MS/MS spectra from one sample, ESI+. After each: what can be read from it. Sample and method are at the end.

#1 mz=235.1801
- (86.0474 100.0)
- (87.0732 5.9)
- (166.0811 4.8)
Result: Ion formula probably C14H23N2O+. Retention time: 4.6 min. Collision energy 35.

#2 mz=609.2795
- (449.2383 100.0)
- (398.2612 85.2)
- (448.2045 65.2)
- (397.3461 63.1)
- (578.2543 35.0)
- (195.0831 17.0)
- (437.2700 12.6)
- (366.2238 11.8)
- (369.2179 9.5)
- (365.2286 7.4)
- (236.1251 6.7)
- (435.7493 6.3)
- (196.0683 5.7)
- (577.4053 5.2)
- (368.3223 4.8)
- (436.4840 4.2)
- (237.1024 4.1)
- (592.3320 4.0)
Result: Tentatively Reserpine, COC(=O)C1C2CC3c4[nH]c5cc(OC)ccc5c4CCN3CC2CC(OC(=O)c2cc(OC)c(OC)c(OC)c2)C1OC (C33H40N2O9, [M+H]+). A better scan would help confirm this. Retention time: 4.6 min. Collision energy 35.
Ranked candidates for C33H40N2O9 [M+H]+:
- Reserpine, COC(=O)C1C2CC3c4[nH]c5cc(OC)ccc5c4CCN3CC2CC(OC(=O)c2cc(OC)c(OC)c(OC)c2)C1OC (0.58)
- Methoserpidine, COC(=O)C1C2CC3c4[nH]c5ccc(OC)cc5c4CCN3CC2CC(OC(=O)c2cc(OC)c(OC)c(OC)c2)C1OC (0.08)
- something else (0.34)
Annotated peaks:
- m/z 237.1024 C15H13N2O+
- m/z 366.2238 C27H28N+
- m/z 437.2700 C28H37O4+

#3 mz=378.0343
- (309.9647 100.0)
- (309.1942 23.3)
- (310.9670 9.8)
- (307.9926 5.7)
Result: Reads as inorganic or metal-containing ion. A better scan would help confirm this. Retention time: 4.6 min. Collision energy 35.

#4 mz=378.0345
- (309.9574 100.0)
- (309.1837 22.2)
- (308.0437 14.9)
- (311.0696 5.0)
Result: Reads as inorganic or metal-containing ion. A better scan would help confirm this. Retention time: 4.6 min. Collision energy 35.

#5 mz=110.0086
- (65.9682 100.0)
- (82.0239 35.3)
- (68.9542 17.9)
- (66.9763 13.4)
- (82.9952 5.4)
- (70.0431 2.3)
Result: Reads as inorganic or metal-containing ion. Retention time: 4.7 min. Collision energy 35.

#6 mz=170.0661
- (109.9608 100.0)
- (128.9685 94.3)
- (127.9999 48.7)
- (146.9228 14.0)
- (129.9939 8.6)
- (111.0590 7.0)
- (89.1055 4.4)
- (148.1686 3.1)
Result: Reads as magnesium adduct ion (MgC7H11N2Na+). A better scan would help confirm this. Retention time: 4.7 min. Collision energy 35.

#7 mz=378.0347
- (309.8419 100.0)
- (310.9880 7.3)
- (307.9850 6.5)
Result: Reads as inorganic or metal-containing ion. Retention time: 4.7 min. Collision energy 35.

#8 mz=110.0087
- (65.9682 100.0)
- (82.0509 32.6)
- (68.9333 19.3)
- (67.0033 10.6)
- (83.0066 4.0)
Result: Reads as inorganic or metal-containing ion. A better scan would help confirm this. Retention time: 4.7 min. Collision energy 35.

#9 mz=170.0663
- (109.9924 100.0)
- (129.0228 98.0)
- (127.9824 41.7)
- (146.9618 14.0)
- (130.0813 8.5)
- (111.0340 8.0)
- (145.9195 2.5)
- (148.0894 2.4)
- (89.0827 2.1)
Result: Reads as magnesium adduct ion (MgC7H11N2Na+). A better scan would help confirm this. Retention time: 4.7 min. Collision energy 35.

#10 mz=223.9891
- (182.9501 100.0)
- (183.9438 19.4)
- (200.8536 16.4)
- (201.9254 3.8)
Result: Reads as inorganic or metal-containing ion. Retention time: 4.7 min. Collision energy 35.

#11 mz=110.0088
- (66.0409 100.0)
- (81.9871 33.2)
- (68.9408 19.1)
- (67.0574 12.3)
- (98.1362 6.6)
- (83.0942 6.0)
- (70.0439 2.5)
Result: Reads as inorganic or metal-containing ion. A better scan would help confirm this. Retention time: 4.7 min. Collision energy 35.

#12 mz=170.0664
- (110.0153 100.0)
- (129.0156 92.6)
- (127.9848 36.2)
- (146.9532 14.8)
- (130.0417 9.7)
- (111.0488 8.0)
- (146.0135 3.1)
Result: Reads as magnesium adduct ion (MgC7H11N2Na+). A better scan would help confirm this. Retention time: 4.7 min. Collision energy 35.

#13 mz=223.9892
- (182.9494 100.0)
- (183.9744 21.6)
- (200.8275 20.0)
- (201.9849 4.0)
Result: Reads as inorganic or metal-containing ion. Retention time: 4.7 min. Collision energy 35.

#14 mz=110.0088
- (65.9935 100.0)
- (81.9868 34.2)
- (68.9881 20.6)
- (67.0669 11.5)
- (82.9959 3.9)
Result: Reads as inorganic or metal-containing ion. A better scan would help confirm this. Retention time: 4.7 min. Collision energy 35.

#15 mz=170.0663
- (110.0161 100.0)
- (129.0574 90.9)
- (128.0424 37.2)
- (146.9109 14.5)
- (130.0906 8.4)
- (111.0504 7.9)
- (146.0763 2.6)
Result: Reads as magnesium adduct ion (MgC7H11N2Na+). A better scan would help confirm this. Retention time: 4.7 min. Collision energy 35.

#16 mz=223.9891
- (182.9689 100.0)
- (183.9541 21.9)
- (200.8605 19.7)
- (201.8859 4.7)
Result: Reads as inorganic or metal-containing ion. Retention time: 4.7 min. Collision energy 35.

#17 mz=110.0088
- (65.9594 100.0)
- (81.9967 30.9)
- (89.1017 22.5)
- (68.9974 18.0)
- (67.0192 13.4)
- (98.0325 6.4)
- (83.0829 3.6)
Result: Reads as inorganic or metal-containing ion. A better scan would help confirm this. Retention time: 4.8 min. Collision energy 35.

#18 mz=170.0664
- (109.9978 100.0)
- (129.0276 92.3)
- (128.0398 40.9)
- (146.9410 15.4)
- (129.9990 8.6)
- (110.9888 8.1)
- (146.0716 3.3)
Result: Reads as magnesium adduct ion (MgC7H11N2Na+). A better scan would help confirm this. Retention time: 4.8 min. Collision energy 35.

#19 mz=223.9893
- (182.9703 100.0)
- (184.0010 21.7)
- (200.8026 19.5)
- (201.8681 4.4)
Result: Reads as inorganic or metal-containing ion. Retention time: 4.8 min. Collision energy 35.

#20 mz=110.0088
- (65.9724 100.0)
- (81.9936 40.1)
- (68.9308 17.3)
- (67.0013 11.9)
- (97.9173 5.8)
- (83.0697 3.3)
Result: Reads as inorganic or metal-containing ion. A better scan would help confirm this. Retention time: 4.8 min. Collision energy 35.

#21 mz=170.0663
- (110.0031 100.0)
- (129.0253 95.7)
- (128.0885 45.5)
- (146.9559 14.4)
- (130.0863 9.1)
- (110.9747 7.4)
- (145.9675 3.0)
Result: Reads as magnesium adduct ion (MgC7H11N2Na+). A better scan would help confirm this. Retention time: 4.8 min. Collision energy 35.

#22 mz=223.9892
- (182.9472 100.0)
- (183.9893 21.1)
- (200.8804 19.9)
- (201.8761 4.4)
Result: Reads as inorganic or metal-containing ion. Retention time: 4.8 min. Collision energy 35.

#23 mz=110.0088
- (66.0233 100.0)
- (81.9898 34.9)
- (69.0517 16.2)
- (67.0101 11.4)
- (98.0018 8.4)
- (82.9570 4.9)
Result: Reads as inorganic or metal-containing ion. A better scan would help confirm this. Retention time: 4.8 min. Collision energy 35.

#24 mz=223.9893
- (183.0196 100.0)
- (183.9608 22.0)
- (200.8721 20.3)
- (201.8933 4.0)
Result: Reads as inorganic or metal-containing ion. A better scan would help confirm this. Retention time: 4.8 min. Collision energy 35.

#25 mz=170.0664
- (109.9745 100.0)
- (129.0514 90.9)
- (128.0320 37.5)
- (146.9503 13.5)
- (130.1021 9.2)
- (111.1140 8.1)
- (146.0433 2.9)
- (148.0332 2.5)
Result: Reads as magnesium adduct ion (MgC7H11N2Na+). A better scan would help confirm this. Retention time: 4.8 min. Collision energy 35.

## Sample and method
Listed for the study as a whole: Jatropha curcas, blank sample
Mass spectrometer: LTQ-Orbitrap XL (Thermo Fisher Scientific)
Run details: isolate: KDRI2022_SE15_JC0002; organism: Jatropha curcas; tissue: fruit; dev stage: stage 2
Data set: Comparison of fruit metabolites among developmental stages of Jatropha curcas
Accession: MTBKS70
